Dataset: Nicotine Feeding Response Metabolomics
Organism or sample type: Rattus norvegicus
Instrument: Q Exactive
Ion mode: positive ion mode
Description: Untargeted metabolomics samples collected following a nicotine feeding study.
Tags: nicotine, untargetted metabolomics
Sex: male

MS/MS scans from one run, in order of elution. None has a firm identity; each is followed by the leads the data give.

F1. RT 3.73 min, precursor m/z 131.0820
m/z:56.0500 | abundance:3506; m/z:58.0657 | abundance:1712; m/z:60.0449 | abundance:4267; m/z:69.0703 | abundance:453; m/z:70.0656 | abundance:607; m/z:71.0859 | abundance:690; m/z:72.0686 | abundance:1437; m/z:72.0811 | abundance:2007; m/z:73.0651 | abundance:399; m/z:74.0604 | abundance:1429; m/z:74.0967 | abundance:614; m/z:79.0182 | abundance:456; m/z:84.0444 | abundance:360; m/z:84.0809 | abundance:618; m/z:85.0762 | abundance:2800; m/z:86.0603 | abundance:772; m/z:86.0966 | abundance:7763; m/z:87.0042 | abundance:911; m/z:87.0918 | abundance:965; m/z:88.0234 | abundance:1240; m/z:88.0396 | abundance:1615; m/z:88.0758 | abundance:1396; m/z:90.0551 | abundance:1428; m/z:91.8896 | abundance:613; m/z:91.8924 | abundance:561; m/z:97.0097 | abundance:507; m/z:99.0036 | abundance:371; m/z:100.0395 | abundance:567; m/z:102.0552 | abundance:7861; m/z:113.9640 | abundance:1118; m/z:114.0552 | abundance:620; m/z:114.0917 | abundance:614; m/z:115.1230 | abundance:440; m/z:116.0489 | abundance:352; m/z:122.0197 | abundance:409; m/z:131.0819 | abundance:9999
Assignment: Ion C5H11N2O2+, likely [M+H]+ of C5H10N2O2; structure open.
Assigned peaks: 131.0819: C5H11N2O2+ precursor | 114.0552: C5H8NO2+ (NH3 lost) | 102.0552: C4H8NO2+ (CH3N lost) | 100.0395: C4H6NO2+ (CH5N lost) | 90.0551: C3H8NO2+ (C2H3N lost) | 88.0758: C4H10NO+ (HNCO lost) | 88.0396: C3H6NO2+ (C2H5N lost) | 87.0918: C4H11N2+ (CO2 lost) | 86.0603: C4H8NO+ (CH3NO lost) | 85.0762: C4H9N2+ (CH2O2 lost) | 84.0444: C4H6NO+ (CH5NO lost) | 74.0604: C3H8NO+ (C2H3NO lost) | 73.0651: C4H9O+ (CH2N2O lost) | 72.0811: C4H10N+ (CHNO2 lost) | 70.0656: C4H8N+ (CH3NO2 lost) | 60.0449: C2H6NO+ (C3H5NO lost) | 58.0657: C3H8N+ (C2H3NO2 lost) | 56.0500: C3H6N+ (C2H5NO2 lost)
Chance of each structure for C5H10N2O2 [M+H]+: 2-imidazolidin-1-ylacetic acid, O=C(O)CN1CCNC1: 0.26 | none of these: 0.74

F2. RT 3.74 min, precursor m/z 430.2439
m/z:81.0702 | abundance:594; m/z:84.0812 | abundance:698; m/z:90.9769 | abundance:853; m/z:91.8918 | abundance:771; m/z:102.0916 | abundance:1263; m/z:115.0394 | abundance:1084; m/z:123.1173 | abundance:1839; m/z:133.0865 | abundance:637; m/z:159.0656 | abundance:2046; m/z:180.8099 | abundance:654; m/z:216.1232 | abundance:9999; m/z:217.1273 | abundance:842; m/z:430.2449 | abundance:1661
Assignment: [M+H]+ of C21H35NO8, probably COC(=O)CCC(=O)OCCN1C(C)(C)CC(OC(=O)CCC(=O)OC)CC1(C)C. Likely class: Carboxylic acids and derivatives.
Assigned peaks: 430.2449: C21H36NO8+ precursor | 216.1232: C10H18NO4+ | 159.0656: C7H11O4+ (piece *CCOC(=O)CCC(=O)OC) | 133.0865: C6H13O3+ | 123.1173: C9H15+ | 115.0394: C5H7O3+ (piece *C(=O)CCC(=O)OC) | 102.0916: C5H12NO+ | 84.0812: C5H10N+ tetrahydropyridinium (piperidine type) | 81.0702: C6H9+
Chance of each structure for C21H35NO8 [M+H]+: COC(=O)CCC(=O)OCCN1C(C)(C)CC(OC(=O)CCC(=O)OC)CC1(C)C: 0.76 | none of these: 0.24

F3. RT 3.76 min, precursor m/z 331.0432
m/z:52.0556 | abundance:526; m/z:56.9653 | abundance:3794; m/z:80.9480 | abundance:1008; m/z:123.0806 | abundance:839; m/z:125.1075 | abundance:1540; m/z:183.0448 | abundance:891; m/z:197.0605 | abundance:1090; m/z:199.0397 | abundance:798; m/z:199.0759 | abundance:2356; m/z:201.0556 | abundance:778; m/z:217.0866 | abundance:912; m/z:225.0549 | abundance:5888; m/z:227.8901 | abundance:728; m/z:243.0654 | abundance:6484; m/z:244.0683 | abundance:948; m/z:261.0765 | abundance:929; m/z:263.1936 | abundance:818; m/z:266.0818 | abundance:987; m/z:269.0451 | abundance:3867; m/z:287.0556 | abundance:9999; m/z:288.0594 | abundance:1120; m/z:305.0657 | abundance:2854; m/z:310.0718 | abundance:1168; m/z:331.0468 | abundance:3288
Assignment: By mass alone: 125.1075 C7H13N2+, 123.0806 C8H11O+.

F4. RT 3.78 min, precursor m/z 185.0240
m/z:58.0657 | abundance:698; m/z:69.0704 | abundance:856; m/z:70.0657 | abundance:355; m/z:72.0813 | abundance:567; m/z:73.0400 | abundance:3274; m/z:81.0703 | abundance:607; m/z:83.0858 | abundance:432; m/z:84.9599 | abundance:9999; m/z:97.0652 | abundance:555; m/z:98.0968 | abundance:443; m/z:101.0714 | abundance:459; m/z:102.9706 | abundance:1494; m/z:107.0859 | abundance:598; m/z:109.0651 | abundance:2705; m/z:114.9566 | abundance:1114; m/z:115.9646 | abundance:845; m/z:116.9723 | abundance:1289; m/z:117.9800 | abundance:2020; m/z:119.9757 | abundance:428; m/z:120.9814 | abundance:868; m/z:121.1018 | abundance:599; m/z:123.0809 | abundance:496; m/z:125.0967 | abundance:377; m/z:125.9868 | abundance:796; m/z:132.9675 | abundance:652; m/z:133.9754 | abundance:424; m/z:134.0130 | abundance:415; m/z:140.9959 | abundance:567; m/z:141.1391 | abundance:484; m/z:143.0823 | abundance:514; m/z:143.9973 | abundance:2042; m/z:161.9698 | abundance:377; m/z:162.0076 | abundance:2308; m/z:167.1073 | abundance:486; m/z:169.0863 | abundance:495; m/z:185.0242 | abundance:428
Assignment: Reads as inorganic or metal-containing ion. A better scan would help confirm this.

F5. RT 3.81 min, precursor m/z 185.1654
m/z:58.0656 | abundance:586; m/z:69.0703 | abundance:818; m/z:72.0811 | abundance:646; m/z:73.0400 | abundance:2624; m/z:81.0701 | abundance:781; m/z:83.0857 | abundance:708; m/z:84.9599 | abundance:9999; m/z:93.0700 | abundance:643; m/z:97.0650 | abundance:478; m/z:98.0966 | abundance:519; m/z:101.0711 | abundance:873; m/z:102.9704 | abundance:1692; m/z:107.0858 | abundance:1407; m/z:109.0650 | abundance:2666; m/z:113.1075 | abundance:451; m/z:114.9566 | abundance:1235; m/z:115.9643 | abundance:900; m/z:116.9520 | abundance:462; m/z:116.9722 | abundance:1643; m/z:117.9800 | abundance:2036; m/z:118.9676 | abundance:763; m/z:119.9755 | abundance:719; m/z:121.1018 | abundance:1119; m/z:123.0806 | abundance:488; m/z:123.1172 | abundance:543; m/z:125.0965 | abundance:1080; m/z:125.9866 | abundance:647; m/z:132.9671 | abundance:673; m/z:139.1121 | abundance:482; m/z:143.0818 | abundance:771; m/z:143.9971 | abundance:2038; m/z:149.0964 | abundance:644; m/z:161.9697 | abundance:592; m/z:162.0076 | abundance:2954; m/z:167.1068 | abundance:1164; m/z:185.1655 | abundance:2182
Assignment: By mass alone: 125.0965 C8H13O+, 123.1172 C9H15+, 101.0711 C4H9N2O+, 98.0966 C6H12N+, 83.0857 C6H11+, 81.0701 C6H9+, 73.0400 C2H5N2O+, 72.0811 C4H10N+, 69.0703 C5H9+, 58.0656 C3H8N+.

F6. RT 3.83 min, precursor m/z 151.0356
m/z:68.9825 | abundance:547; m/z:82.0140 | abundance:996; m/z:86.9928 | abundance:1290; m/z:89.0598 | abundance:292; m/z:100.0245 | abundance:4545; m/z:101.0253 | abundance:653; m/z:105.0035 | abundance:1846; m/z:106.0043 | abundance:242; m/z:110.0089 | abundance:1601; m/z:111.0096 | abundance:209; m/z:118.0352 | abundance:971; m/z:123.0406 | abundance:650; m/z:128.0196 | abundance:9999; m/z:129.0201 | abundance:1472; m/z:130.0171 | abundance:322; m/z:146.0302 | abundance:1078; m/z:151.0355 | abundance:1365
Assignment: Likely magnesium adduct ion: MgC5H7N2O2+.

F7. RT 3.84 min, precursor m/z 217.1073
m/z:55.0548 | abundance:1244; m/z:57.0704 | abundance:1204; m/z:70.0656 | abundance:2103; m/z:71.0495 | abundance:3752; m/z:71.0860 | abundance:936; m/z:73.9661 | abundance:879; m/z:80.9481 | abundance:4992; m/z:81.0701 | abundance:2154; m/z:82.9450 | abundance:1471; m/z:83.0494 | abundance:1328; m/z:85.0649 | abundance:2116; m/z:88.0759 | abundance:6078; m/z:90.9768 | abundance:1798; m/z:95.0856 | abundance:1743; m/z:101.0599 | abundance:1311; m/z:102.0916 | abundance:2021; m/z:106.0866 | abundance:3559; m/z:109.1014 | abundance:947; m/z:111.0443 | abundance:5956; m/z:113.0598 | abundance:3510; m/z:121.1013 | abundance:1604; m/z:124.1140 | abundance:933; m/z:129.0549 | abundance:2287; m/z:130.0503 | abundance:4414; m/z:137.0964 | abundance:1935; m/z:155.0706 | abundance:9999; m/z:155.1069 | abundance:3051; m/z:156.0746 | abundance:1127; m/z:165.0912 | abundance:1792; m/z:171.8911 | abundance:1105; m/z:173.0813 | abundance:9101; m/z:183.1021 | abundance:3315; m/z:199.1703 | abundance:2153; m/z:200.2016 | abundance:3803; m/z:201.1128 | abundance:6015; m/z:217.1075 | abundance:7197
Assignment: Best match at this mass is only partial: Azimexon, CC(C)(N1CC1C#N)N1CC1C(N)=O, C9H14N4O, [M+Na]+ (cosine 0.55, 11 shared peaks). Mass differences fit C5H8O4 to 85.0649, C6H10O4 to 71.0495, C6H10O5 to 55.0548. By mass alone: 173.0813 C8H13O4+, 155.1069 C9H15O2+, 155.0706 C8H11O3+, 137.0964 C9H13O+, 129.0549 C6H9O3+, 113.0598 C6H9O2+, 111.0443 C6H7O2+, 109.1014 C8H13+, 106.0866 C4H12NO2+, 101.0599 C5H9O2+, 95.0856 C7H11+, 88.0759 C4H10NO+, 85.0649 C5H9O+, 83.0494 C5H7O+, 81.0701 C6H9+, 71.0860 C5H11+, 71.0495 C4H7O+, 70.0656 C4H8N+, 57.0704 C4H9+, 55.0548 C4H7+. Possible markers: 70.0656 (proline immonium).

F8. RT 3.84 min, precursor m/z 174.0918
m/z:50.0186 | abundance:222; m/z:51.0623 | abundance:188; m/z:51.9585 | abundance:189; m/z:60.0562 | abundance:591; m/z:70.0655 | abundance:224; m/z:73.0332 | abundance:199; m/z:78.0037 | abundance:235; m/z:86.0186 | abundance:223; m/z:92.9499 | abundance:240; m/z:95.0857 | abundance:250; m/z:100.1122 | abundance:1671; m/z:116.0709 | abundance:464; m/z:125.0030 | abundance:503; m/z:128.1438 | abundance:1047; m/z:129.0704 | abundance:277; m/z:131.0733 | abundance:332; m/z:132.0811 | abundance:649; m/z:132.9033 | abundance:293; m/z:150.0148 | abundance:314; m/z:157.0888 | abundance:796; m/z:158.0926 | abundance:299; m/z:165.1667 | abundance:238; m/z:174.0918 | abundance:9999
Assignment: Ion C11H12NO+, likely [M+H]+ of C11H11NO; structure open.

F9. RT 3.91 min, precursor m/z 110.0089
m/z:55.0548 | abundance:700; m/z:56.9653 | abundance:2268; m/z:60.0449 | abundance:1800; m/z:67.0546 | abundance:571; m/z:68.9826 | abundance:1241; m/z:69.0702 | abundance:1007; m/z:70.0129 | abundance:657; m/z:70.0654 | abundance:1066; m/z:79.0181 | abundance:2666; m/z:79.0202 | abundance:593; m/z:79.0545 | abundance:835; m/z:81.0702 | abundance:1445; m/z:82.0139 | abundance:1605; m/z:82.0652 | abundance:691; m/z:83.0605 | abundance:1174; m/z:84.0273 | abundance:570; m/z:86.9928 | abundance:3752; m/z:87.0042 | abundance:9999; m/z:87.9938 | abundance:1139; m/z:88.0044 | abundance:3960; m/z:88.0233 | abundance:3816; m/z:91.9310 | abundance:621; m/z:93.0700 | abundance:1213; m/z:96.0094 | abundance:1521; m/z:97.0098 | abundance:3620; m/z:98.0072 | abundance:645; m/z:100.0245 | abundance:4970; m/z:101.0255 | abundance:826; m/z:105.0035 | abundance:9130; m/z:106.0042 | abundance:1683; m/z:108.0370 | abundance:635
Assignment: Likely magnesium adduct ion: MgC3H4NO2+.

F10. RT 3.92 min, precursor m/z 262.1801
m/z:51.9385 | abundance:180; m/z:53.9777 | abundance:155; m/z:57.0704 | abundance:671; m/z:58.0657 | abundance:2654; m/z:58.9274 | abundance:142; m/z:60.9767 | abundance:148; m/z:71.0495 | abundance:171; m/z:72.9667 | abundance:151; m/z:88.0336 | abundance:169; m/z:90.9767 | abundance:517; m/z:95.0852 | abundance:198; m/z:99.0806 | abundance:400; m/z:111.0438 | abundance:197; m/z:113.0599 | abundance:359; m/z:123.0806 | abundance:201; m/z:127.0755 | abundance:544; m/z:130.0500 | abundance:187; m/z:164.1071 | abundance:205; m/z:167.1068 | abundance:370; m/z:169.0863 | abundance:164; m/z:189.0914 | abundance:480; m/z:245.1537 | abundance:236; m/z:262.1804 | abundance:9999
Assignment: Ion C16H24NO2+, likely [M+H]+ of C16H23NO2; structure open. A better scan would help confirm this.
Assigned peaks: 262.1804: C16H24NO2+ precursor | 245.1537: C16H21O2+ (NH3 lost) | 189.0914: C12H13O2+ (C4H11N lost) | 167.1068: C10H15O2+ (C6H9N lost) | 164.1071: C10H14NO+ (C6H10O lost) | 127.0755: C7H11O2+ | 123.0806: C8H11O+ | 113.0599: C6H9O2+ | 111.0438: C6H7O2+ | 99.0806: C6H11O+ | 95.0852: C7H11+ | 71.0495: C4H7O+ | 58.0657: C3H8N+ | 57.0704: C4H9+

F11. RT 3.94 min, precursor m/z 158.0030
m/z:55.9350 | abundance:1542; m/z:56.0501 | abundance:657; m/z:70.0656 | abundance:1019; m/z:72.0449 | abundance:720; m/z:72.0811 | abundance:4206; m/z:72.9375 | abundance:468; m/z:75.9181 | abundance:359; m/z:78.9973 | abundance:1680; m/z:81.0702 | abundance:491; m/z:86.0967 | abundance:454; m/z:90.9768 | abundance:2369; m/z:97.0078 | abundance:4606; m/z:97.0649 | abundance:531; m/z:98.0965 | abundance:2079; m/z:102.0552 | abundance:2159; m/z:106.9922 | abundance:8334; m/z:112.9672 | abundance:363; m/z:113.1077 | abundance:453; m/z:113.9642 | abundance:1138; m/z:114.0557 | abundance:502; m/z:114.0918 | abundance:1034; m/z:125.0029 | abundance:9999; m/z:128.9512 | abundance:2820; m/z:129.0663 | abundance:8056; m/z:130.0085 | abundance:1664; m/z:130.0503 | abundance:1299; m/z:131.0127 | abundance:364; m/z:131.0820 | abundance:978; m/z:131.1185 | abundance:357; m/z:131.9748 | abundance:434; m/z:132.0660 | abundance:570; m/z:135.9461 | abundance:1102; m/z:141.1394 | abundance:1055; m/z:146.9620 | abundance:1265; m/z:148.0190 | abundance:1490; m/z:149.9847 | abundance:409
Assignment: Mass differences fit CO to 130.0085.

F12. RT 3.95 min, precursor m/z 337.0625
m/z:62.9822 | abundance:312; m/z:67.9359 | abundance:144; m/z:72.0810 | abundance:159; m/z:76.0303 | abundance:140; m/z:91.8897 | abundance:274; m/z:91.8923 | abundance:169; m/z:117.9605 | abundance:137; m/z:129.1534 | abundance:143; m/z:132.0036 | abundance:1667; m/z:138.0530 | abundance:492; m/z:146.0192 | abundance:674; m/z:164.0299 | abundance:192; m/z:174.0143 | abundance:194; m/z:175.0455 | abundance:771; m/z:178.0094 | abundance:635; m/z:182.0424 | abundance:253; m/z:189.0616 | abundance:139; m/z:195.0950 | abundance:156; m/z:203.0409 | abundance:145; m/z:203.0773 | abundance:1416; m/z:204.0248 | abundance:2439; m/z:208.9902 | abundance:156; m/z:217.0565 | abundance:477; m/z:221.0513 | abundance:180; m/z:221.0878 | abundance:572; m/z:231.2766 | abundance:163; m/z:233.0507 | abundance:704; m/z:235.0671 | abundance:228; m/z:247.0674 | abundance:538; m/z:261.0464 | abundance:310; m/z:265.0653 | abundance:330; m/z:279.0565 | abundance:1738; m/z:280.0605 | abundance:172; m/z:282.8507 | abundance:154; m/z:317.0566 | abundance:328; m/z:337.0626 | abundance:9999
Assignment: Mass differences fit HF to 317.0566. By mass alone: 72.0810 C4H10N+.

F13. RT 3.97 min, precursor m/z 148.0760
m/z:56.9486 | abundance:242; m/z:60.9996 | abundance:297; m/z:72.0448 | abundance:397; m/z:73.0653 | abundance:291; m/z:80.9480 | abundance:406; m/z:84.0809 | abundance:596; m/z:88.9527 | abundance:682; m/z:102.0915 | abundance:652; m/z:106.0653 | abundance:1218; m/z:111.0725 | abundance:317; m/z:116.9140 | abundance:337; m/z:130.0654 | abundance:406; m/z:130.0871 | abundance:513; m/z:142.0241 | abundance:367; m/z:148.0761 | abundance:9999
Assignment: Ion C9H10NO+, likely [M+H]+ of C9H9NO; structure open.

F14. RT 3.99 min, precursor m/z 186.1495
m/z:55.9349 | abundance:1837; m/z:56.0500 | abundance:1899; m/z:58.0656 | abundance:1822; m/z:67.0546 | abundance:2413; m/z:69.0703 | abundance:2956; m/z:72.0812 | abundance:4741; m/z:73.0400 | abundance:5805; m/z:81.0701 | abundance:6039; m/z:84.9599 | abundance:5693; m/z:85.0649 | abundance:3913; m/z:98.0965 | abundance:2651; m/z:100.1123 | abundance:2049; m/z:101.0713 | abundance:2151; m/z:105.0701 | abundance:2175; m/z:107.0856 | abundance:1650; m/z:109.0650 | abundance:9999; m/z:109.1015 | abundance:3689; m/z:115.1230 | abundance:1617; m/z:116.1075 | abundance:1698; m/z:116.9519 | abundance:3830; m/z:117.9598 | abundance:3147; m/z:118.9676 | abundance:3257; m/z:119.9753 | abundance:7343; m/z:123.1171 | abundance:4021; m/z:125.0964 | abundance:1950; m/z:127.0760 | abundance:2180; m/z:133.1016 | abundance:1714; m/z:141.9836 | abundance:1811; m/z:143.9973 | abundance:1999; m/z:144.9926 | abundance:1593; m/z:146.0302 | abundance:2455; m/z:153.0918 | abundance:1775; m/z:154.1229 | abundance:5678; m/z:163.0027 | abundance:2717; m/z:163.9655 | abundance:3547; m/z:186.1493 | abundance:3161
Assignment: Tentative composition C10H20NO2+.
Assigned peaks: 186.1493: C10H20NO2+ precursor | 154.1229: C9H16NO+ (CH4O lost) | 133.1016: C10H13+ (2 H2O + NH3 lost) | 127.0760: C7H11O2+ (C3H9N lost) | 125.0964: C8H13O+ (C2H7NO lost) | 123.1171: C9H15+ (CH5NO2 lost) | 109.1015: C8H13+ (C2H7NO2 lost) | 109.0650: C7H9O+ (C3H11NO lost) | 107.0856: C8H11+ (C2H9NO2 lost) | 105.0701: C8H9+ (C2H11NO2 lost) | 85.0649: C5H9O+ | 81.0701: C6H9+ | 69.0703: C5H9+ | 67.0546: C5H7+

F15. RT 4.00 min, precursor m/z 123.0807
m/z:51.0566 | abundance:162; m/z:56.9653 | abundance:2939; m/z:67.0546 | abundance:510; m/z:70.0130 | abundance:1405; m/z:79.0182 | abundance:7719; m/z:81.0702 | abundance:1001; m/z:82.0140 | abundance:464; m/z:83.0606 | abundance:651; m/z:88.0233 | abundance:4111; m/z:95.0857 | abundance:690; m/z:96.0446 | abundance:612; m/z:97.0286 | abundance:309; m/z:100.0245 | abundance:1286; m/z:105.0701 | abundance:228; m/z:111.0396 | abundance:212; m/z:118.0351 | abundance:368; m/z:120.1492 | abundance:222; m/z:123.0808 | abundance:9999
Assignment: Ion C8H11O+, likely [M+H]+ of C8H10O; structure open.
